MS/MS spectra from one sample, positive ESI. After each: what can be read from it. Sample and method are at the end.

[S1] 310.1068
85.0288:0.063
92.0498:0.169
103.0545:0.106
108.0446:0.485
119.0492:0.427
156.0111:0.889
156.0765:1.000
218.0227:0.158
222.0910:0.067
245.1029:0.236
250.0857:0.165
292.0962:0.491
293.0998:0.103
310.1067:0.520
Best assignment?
Composition C18H16NO4+; not identified further. A better scan would help confirm this. RT = 199 s

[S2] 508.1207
74.0877:0.022
90.9771:0.046
116.0250:0.024
138.1462:0.024
159.9398:0.025
181.0102:0.031
193.8607:0.025
240.2151:0.023
258.9583:0.023
280.1132:0.028
288.1588:0.032
332.0887:1.000 <C18H15NNaO4+>
333.0921:0.280
508.1201:0.118 <C24H23NNaO10+ (precursor)>
Best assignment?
Tentatively O=C(CCc1nc(-c2ccc(O)cc2)c(-c2ccccc2)o1)OC1OC(C(=O)O)C(O)C(O)C1O or a related isomer (C24H23NO10, [M+Na]+). This ion alone may not settle the call. RT = 200 s

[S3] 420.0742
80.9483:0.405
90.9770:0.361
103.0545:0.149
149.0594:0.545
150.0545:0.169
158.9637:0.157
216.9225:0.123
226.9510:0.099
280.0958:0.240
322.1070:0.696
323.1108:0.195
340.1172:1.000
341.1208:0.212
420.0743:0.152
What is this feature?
Neutral losses: SO3 to 340.1172. By mass alone: 103.0545 C8H7+. No formula scored well. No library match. RT = 214 s

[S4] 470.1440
80.9484:0.145
90.9770:0.070
103.0544:0.153 <C8H7+>
154.9842:0.055
201.1511:0.060
206.0966:0.123 <C15H12N+>
234.0910:0.218 <C16H12NO+>
276.1014:0.985 <C18H14NO2+>
277.1045:0.168
294.1117:1.000 <C18H16NO3+>
295.1150:0.190
452.1328:0.077 <C24H22NO8+>
455.3864:0.060
470.1437:0.116 <C24H24NO9+ (precursor)>
Best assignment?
Tentatively O=C(CCc1nc(-c2ccccc2)c(-c2ccccc2)o1)OC1OC(C(=O)O)C(O)C(O)C1O or a related isomer (C24H23NO9, [M+H]+). RT = 232 s.
Ranked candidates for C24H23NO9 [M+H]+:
  O=C(CCc1nc(-c2ccccc2)c(-c2ccccc2)o1)OC1OC(C(=O)O)C(O)C(O)C1O (60%)
  not listed (40%)

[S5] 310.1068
103.0545:0.299 <C8H7+>
104.0578:0.022
119.0492:0.566 <C8H7O+>
120.0445:0.064 <C7H6NO+>
120.0526:0.046
133.0648:0.034
183.0805:0.023
222.0911:0.159 <C15H12NO+>
223.0942:0.020
250.0859:0.308 <C16H12NO2+>
251.0894:0.056
292.0963:0.849 <C18H14NO3+>
293.0996:0.181
310.1068:1.000 <C18H16NO4+ (precursor)>
Identity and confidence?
Tentatively O=C(O)CCc1nc(-c2ccc(O)cc2)c(-c2ccccc2)o1 or a related isomer (C18H15NO4, [M+H]+). Class: Azoles. RT = 237 s.
Ranked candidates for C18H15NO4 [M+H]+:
  O=C(O)CCc1nc(-c2ccc(O)cc2)c(-c2ccccc2)o1 (33%)
  O=C(O)CCc1nc(-c2ccccc2)c(-c2ccc(O)cc2)o1 (11%)
  not listed (56%)

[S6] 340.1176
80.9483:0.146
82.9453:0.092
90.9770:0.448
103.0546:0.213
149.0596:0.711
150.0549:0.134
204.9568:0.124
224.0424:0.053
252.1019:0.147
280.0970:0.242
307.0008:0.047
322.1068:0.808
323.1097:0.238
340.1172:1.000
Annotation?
Neutral losses: H2O to 322.1068, C2H4O2 to 280.0970. By mass alone: 103.0546 C8H7+. No formula scored well. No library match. RT = 240 s

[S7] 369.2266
80.9483:0.109
90.9770:0.092
96.9221:0.108
111.0442:0.051 <C6H7O2+>
161.1322:0.093 <C12H17+>
165.0908:0.139 <C10H13O2+>
179.1423:0.049 <C12H19O+>
277.2159:0.101 <C18H29O2+>
305.2106:0.524 <C19H29O3+>
306.2137:0.119
333.2053:1.000 <C20H29O4+>
334.2087:0.272
351.2161:0.283 <C20H31O5+>
352.2197:0.112
What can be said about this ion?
Ion C20H33O6+, likely [M+H]+ of C20H32O6; structure open. RT = 247 s

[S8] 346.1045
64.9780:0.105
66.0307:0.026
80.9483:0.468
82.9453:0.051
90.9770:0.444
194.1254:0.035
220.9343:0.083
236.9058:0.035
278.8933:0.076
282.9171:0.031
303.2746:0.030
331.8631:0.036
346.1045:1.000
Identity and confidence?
Composition C19H17NNaO4+; not identified further. This ion alone may not settle the call. Much of the strong signal is not assigned to this ion. RT = 269 s

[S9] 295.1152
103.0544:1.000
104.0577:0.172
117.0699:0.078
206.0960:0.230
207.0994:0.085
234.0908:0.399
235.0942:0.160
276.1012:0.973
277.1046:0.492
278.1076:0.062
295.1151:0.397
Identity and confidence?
[M+H]+ of C18H15NO3, probably oxaprozin, O=C(O)CCc1nc(-c2ccccc2)c(-c2ccccc2)o1. Class: Azoles. What was isolated is the M+1 isotope of that ion. RT = 273 s

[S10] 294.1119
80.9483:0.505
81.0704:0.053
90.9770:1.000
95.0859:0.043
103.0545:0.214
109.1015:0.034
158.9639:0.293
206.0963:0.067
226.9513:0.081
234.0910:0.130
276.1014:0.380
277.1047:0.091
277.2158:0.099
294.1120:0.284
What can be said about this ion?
Composition C18H16NO3+; not identified further. Much of the strong signal is not assigned to this ion. RT = 305 s

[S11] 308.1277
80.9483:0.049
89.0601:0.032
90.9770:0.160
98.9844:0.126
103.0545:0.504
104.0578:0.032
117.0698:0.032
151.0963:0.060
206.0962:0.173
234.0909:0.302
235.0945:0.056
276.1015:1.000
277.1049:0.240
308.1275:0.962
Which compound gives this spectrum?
Neutral losses: CH4O to 276.1015. Tentative formulas, best first: C19H18NO3+ (54% of fragment height). The first would be C19H17NO3 as [M+H]+. Under C19H18NO3+: fragment formulas: 276.1015 C18H14NO2+, 234.0909 C16H12NO+, 206.0962 C15H12N+, 103.0545 C8H7+. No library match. RT = 315 s

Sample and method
Organism or sample type: Homo sapiens
MS platform: Q Exactive
Material: blood plasma
Title: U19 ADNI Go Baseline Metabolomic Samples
